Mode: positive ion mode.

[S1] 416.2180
- very strong [above 70% of base peak]: 154.087 [C8H12NO2+]
- strong [30-70%]: 126.091 [C7H12NO+]; 301.155 [C17H21N2O3+]
- medium [10-30%]: 86.097 [C5H12N+]; 116.070 [C5H10NO2+]; 302.157; 416.218 [C22H30N3O5+ (precursor)]
- weak [below 10%]: 273.162; 311.097; 414.281
Result: C22H30N3O5+; most likely C22H29N3O5 as [M+H]+. No structure assigned. Elutes at 228 s.

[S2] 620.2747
- very strong [above 70% of base peak]: 217.134 [C13H17N2O+]; 620.277 [C29H42N5O8S+ (precursor)]
- strong [30-70%]: 120.082; 185.093 [C8H13N2O3+]; 218.138; 233.095; 245.124
- medium [10-30%]: 116.072; 129.102 [C6H13N2O+]; 618.332
Result: Best ion formula, uncertain: C29H42N5O8S+. Elutes at 232 s.

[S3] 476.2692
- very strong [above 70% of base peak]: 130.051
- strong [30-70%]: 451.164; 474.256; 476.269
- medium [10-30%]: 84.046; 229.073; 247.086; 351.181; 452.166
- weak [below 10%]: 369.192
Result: By mass alone: 130.051 C5H8NO3+. Elutes at 238 s.

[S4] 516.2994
- very strong [above 70% of base peak]: 480.278 [C26H42NO5S+ (2 H2O lost)]
- strong [30-70%]: 481.280
- medium [10-30%]: 86.097 [C5H12N+]; 126.022 [C2H8NO3S+]; 130.051 [C5H8NO3+]; 177.131 [C9H21OS+]; 337.249; 462.266 [C26H40NO4S+ (3 H2O lost)]; 463.268; 498.280
Result: C26H46NO7S+; most likely C26H45NO7S as [M+H]+. No structure assigned. Class: Steroids and steroid derivatives. Elutes at 241 s.
Chance of each structure for C26H45NO7S [M+H]+: taurohyocholic acid, CC(CCC(=O)NCCS(=O)(=O)O)C1CCC2C3C(O)C(O)C4CC(O)CCC4(C)C3CCC12C, p=0.14 | CC(CCC(=O)NCCS(=O)(=O)O)C1CCC2C3(O)CCC4CC(O)CCC4(C)C3CC(O)C12C, p=0.08 | CC(CCC(=O)NCCS(=O)(=O)O)C1CCC2C3C(O)CC4CC(O)CCC4(C)C3(O)CCC12C, p=0.04 | none of these, p=0.74

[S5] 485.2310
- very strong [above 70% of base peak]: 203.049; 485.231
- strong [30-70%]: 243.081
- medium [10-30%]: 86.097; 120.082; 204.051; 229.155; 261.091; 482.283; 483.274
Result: By mass alone: 86.097 C5H12N+. Elutes at 231 s.

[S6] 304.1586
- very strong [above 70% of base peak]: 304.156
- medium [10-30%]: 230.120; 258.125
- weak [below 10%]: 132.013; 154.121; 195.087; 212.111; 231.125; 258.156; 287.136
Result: Unknown. Elutes at 242 s.

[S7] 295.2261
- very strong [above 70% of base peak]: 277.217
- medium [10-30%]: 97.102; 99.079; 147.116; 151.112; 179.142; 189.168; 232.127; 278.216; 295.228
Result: By mass alone: 151.112 C10H15O+. Elutes at 242 s.

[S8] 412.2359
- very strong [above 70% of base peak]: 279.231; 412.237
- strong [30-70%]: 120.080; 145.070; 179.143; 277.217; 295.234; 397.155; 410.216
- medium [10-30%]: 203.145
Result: By mass alone: 120.080 C8H10N+. Elutes at 242 s.

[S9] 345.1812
- very strong [above 70% of base peak]: 230.117 [C14H16NO2+]
- strong [30-70%]: 202.121
- medium [10-30%]: 99.081 [C6H11O+]; 184.130; 196.134 [C11H18NO2+]; 203.122; 231.122; 291.194; 309.084
- weak [below 10%]: 263.167
Result: C19H25N2O4+; most likely C19H24N2O4 as [M+H]+. No structure assigned. Elutes at 236 s.

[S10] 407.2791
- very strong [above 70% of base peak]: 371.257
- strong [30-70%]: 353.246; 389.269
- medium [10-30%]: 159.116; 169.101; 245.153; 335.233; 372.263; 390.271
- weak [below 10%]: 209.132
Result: Composition C24H39O5+; not identified further. A better scan would help confirm this. Elutes at 233 s.

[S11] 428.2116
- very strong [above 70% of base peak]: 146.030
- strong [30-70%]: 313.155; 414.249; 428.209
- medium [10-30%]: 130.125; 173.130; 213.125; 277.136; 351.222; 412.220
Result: Not annotated. Elutes at 240 s.

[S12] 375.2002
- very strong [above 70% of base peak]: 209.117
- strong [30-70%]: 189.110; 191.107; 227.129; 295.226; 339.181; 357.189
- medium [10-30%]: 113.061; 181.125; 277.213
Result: Best ion formula, uncertain: C18H31O8+. Elutes at 240 s.

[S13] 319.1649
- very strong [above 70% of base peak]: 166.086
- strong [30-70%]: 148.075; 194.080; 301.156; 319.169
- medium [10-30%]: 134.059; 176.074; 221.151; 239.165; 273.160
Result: Composition C17H23N2O4+; not identified further. A better scan would help confirm this. Elutes at 228 s.

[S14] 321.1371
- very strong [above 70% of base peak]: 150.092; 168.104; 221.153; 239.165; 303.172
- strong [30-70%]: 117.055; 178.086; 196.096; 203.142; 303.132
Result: By mass alone: 150.092 C9H12NO+, 117.055 C5H9O3+. Elutes at 232 s.

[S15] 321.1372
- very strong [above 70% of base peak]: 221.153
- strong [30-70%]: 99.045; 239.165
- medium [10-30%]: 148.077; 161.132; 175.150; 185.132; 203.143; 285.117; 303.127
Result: Neutral losses: H2O to 303.127, 2 H2O to 285.117. By mass alone: 161.132 C12H17+. Elutes at 231 s.

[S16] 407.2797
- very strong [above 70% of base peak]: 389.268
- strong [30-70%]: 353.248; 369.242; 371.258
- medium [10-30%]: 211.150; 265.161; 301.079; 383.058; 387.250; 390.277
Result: C24H39O5+; most likely C24H38O5 as [M+H]+. No structure assigned. Elutes at 236 s.

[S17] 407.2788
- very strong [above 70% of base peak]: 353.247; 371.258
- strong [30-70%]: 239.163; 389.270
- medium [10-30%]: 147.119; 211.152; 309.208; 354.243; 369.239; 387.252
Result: C24H39O5+; most likely C24H38O5 as [M+H]+. No structure assigned. Elutes at 228 s.

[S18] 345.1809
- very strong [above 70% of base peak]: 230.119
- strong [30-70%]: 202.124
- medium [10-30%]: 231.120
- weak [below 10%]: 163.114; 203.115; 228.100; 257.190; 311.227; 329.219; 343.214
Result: C19H25N2O4+; most likely C19H24N2O4 as [M+H]+. No structure assigned. Elutes at 237 s.

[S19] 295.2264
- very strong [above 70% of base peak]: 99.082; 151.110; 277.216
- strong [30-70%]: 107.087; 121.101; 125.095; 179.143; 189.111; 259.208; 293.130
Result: Composition C18H31O3+; not identified further. Much of the strong signal is not assigned to this ion. Elutes at 241 s.

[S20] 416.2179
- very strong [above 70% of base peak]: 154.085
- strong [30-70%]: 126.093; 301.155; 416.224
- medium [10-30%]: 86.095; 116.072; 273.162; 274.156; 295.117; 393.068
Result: Best ion formula, uncertain: C22H30N3O5+. Elutes at 229 s.

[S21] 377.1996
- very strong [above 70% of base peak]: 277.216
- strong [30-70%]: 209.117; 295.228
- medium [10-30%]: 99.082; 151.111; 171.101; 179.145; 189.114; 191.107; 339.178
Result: Unknown. Elutes at 241 s.

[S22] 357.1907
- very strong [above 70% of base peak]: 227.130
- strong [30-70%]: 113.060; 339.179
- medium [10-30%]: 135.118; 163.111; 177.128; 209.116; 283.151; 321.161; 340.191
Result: Best ion formula, uncertain: C18H29O7+. Elutes at 235 s.

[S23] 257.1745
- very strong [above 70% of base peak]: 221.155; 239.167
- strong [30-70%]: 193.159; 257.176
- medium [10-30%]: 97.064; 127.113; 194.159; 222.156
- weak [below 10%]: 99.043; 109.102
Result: Best ion formula, uncertain: C14H25O4+. A better scan would help confirm this. Elutes at 238 s.

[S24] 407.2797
- very strong [above 70% of base peak]: 371.259 [C24H35O3+ (2 H2O lost)]; 389.269 [C24H37O4+ (H2O lost)]
- strong [30-70%]: 353.246 [C24H33O2+ (3 H2O lost)]
- medium [10-30%]: 211.145; 237.149 [C14H21O3+]; 354.249; 372.264; 390.272; 407.283 [C24H39O5+ (precursor)]
- weak [below 10%]: 139.112 [C9H15O+]
Result: Tentatively 3-Dehydrocholic acid, CC(CCC(=O)O)C1CCC2C3C(O)CC4CC(=O)CCC4(C)C3CC(O)C12C or a related isomer (C24H38O5, [M+H]+). Class: Steroids and steroid derivatives. Elutes at 234 s.
Chance of each structure for C24H38O5 [M+H]+: 3-Dehydrocholic acid, CC(CCC(=O)O)C1CCC2C3C(O)CC4CC(=O)CCC4(C)C3CC(O)C12C, p=0.24 | none of these, p=0.76

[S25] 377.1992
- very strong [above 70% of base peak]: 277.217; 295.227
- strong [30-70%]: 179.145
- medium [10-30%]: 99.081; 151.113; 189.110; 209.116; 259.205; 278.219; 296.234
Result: Not annotated. Elutes at 242 s.

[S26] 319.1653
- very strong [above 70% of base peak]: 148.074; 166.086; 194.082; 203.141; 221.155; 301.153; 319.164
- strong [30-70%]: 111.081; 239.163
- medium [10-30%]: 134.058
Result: C17H23N2O4+; most likely C17H22N2O4 as [M+H]+. No structure assigned. Elutes at 229 s.

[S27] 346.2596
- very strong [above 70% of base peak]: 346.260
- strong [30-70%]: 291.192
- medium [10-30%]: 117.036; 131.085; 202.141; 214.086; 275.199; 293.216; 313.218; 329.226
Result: Best ion formula, uncertain: C18H36NO5+. A better scan would help confirm this. Much of the strong signal is not assigned to this ion. Elutes at 242 s.

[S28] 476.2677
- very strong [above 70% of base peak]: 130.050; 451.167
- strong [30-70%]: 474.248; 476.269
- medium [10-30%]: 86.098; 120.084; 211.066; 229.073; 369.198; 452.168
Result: By mass alone: 130.050 C5H8NO3+. Elutes at 239 s.

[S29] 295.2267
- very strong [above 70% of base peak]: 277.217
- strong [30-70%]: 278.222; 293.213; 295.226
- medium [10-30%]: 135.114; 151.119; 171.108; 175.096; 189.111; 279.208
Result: Composition C18H31O3+; not identified further. Much of the strong signal is not assigned to this ion. Elutes at 239 s.

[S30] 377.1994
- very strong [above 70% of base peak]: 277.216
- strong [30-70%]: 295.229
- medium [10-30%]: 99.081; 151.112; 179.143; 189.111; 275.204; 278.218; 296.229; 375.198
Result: By mass alone: 151.112 C10H15O+, 99.081 C6H11O+. Elutes at 243 s.

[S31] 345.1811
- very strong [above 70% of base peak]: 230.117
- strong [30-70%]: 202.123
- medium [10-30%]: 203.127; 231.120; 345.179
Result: Composition C19H25N2O4+; not identified further. A better scan would help confirm this. Elutes at 238 s.

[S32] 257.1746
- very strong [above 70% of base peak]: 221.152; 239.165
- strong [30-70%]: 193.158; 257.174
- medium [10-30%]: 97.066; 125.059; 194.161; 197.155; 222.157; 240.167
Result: Best ion formula, uncertain: C14H25O4+. A better scan would help confirm this. Elutes at 240 s.

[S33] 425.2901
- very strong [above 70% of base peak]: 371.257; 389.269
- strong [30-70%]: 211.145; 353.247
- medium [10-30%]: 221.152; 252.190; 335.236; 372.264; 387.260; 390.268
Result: Neutral losses: 2 H2O to 389.269. Elutes at 233 s.

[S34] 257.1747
- very strong [above 70% of base peak]: 221.156; 239.164 [C14H23O3+ (H2O lost)]
- strong [30-70%]: 193.159 [C13H21O+ (CH2O2 + H2O lost)]; 257.175 [C14H25O4+ (precursor)]
- medium [10-30%]: 99.080; 127.109
- weak [below 10%]: 97.065 [C6H9O+]; 203.143 [C14H19O+ (3 H2O lost)]; 222.160; 240.165
Result: Best ion formula, uncertain: C14H25O4+. A better scan would help confirm this. Elutes at 239 s.

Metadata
Organism: Mus musculus
MS platform: maXis
Treatment: high-fat diet
Method: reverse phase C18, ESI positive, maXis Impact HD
Health: NASH, obesity, HCC
Strain: C57Bl/6
Antibiotics: none
Genotype: wild type
Extract: ethanol-water (9:1)
Time: 11 months
Material: feces
Data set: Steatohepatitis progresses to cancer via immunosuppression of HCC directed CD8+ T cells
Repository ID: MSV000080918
